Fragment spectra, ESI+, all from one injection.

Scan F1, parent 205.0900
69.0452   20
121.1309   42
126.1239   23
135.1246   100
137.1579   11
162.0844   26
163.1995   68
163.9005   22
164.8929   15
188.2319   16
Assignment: Neutral losses: HNCO to 162.0844. tR 51.6 min.

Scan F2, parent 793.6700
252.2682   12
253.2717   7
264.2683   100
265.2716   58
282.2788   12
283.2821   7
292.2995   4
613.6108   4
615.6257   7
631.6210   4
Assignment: A weak lead: HexCer 42:2;O2, C48H91NO8, [M+H-H2O]+. The selected precursor is its M+1 isotope peak. tR 61.9 min.

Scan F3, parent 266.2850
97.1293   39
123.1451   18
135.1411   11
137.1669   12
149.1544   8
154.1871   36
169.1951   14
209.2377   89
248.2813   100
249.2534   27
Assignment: Fragments with one fitting formula: 169.1951 C12H25+. tR 58.5 min.

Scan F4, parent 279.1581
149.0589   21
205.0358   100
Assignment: Tentative composition C16H23O4+. Much of the strong signal is not assigned to this ion. tR 51.8 min.

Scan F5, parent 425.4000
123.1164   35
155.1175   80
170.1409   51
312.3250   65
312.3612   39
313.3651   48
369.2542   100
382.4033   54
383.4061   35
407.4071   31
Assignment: Fragments with one fitting formula: 123.1164 C9H15+. tR 51.1 min.

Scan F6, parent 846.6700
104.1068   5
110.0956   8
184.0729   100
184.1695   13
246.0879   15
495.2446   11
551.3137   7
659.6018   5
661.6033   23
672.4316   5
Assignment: Fragments with one fitting formula: 110.0956 C7H12N+, 104.1068 C5H14NO+. tR 59.9 min.

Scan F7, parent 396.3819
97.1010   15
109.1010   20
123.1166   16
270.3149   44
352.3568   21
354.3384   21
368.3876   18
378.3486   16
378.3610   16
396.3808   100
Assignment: Likely formula C25H49NO2 ([M+H]+, ion C25H50NO2+). tR 36.0 min.
Assigned peaks: 97.1010: C7H13+; 109.1010: C8H13+; 123.1166: C9H15+; 270.3149: C18H40N+; 352.3568: C23H46NO+; 368.3876: C24H50NO+; 396.3808: C25H50NO2+ (precursor)

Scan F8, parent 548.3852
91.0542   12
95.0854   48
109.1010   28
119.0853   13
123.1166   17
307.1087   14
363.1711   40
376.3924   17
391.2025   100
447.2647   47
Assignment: Tentative formulas, best first: C32H55NO4P+, score 0.18. Fragments with one fitting formula: 123.1166 C9H15+, 119.0853 C9H11+, 109.1010 C8H13+, 95.0854 C7H11+, 91.0542 C7H7+. tR 43.5 min.

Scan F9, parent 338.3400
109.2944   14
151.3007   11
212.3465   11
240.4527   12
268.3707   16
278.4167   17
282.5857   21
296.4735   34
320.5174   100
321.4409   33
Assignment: Tentative composition C22H44NO+. tR 37.5 min.

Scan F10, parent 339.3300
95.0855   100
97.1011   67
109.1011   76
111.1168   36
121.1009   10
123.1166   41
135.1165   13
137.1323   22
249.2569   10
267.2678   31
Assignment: Fragments with one fitting formula: 137.1323 C10H17+, 135.1165 C10H15+, 123.1166 C9H15+, 121.1009 C9H13+, 111.1168 C8H15+, 109.1011 C8H13+, 97.1011 C7H13+, 95.0855 C7H11+. tR 42.8 min.

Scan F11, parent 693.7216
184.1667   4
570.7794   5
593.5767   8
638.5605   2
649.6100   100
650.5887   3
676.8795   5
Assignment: Likely inorganic or metal-containing ion. tR 49.4 min.

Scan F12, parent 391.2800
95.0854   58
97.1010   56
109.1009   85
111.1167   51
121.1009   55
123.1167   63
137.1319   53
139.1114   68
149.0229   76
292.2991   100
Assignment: Fragments with one fitting formula: 137.1319 C10H17+, 123.1167 C9H15+, 121.1009 C9H13+, 111.1167 C8H15+, 109.1009 C8H13+, 97.1010 C7H13+, 95.0854 C7H11+. tR 54.5 min.

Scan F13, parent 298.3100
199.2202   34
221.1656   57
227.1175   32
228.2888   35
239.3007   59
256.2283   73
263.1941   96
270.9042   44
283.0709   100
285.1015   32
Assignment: Composition C19H40NO+; not identified further. Much of the strong signal is not assigned to this ion. tR 54.6 min.

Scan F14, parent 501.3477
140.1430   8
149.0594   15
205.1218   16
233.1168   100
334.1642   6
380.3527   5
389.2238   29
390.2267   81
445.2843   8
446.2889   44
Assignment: Composition C31H50O3P+; not identified further. This scan alone may not settle the call. tR 46.1 min.

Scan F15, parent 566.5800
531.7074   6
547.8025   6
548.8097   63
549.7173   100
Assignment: Likely inorganic or metal-containing ion. tR 57.2 min.

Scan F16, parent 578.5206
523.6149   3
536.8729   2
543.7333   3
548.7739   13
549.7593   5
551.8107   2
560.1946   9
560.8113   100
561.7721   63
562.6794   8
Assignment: Likely inorganic or metal-containing ion. tR 62.3 min.

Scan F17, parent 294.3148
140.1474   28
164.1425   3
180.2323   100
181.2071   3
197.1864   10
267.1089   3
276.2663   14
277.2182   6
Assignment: Tentative composition C20H40N+. This scan alone may not settle the call. Much of the strong signal is not assigned to this ion. tR 47.6 min.

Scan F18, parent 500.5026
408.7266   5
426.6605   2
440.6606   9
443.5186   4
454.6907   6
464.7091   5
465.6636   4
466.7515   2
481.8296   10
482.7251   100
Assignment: Likely inorganic or metal-containing ion. tR 45.8 min.

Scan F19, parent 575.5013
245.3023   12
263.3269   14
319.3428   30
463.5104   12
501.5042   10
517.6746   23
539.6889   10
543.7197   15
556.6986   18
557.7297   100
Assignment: Composition C37H67O4+; not identified further. This scan alone may not settle the call. Much of the strong signal is not assigned to this ion. tR 55.3 min.

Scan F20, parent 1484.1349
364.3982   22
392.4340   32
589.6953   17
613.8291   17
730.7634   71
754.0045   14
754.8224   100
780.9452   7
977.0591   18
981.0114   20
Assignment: Tentative composition C84H161N2O14P2+. This ion alone may not settle the call. Much of the strong signal is not assigned to this ion. tR 61.0 min.

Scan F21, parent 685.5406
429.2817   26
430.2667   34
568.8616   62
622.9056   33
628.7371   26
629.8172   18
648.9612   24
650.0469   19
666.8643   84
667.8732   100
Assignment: Likely inorganic or metal-containing ion. tR 61.4 min.

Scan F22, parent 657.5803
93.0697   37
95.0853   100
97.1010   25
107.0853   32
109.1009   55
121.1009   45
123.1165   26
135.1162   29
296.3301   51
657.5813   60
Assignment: Tentative composition C43H77O4+. tR 55.5 min.
Assigned peaks: 93.0697: C7H9+; 95.0853: C7H11+; 97.1010: C7H13+; 107.0853: C8H11+; 109.1009: C8H13+; 121.1009: C9H13+; 123.1165: C9H15+; 135.1162: C10H15+; 657.5813: C43H77O4+ (precursor)

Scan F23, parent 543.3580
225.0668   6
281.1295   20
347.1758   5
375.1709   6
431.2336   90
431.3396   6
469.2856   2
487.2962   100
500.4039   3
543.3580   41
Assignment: Likely formula C33H51O4P ([M+H]+, ion C33H52O4P+). tR 36.0 min.
Assigned peaks: 225.0668: C11H14O3P+; 281.1295: C15H22O3P+; 347.1758: C20H28O3P+; 375.1709: C21H28O4P+; 431.2336: C25H36O4P+; 487.2962: C29H44O4P+; 543.3580: C33H52O4P+ (precursor)
Possible structures for C33H51O4P [M+H]+ (probability): CCC(C)OP1(=O)Oc2c(cc(C(C)(C)C)cc2C(C)(C)C)Cc2cc(C(C)(C)C)cc(C(C)(C)C)c2O1, p=0.14; other, p=0.86

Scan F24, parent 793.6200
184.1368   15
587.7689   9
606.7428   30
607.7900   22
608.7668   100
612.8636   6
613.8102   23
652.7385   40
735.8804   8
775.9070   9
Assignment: Tentative composition C46H86N2O6P+. This scan alone may not settle the call. Much of the strong signal is not assigned to this ion. tR 55.6 min.

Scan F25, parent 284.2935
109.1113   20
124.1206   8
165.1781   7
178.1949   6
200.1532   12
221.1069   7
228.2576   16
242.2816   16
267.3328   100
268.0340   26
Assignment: Tentative composition C18H38NO+. Much of the strong signal is not assigned to this ion. tR 41.2 min.

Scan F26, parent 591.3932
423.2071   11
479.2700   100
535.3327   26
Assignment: Likely formula C38H55O3P ([M+H]+, ion C38H56O3P+). Class: Benzene and substituted derivatives. tR 53.0 min.
Assigned peaks: 423.2071: C26H32O3P+; 479.2700: C30H40O3P+; 535.3327: C34H48O3P+
Possible structures for C38H55O3P [M+H]+ (probability): (4-tert-butylphenyl) bis(2,4-ditert-butylphenyl) phosphite, CC(C)(C)c1ccc(OP(Oc2ccc(C(C)(C)C)cc2C(C)(C)C)Oc2ccc(C(C)(C)C)cc2C(C)(C)C)cc1, p=0.12; other, p=0.88

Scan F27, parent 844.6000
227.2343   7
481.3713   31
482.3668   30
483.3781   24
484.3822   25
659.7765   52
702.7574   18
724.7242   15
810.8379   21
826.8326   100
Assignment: Tentative composition C46H87NO10P+. This scan alone may not settle the call. Much of the strong signal is not assigned to this ion. tR 45.7 min.

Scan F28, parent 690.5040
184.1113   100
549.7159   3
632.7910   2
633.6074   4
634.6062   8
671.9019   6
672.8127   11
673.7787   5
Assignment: Likely formula C37H72NO8P ([M+H]+, ion C37H73NO8P+). Class: Glycerophospholipids. tR 47.2 min.
Assigned peaks: 184.1113: C13H14N+

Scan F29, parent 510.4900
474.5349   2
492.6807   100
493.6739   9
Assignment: Tentative composition C32H64NO3+. This scan alone may not settle the call. tR 53.2 min.

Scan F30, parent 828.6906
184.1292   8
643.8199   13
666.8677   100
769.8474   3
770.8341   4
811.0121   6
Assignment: Composition C48H94NO9+; not identified further. This scan alone may not settle the call. Much of the strong signal is not assigned to this ion. tR 60.6 min.

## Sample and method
Organism: Homo sapiens
MS platform: LTQ Orbitrap Velos
Time: 12 h
Method: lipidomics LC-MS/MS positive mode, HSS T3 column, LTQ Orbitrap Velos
Treatment: mock infection
Material: primary human airway epithelial cells
Data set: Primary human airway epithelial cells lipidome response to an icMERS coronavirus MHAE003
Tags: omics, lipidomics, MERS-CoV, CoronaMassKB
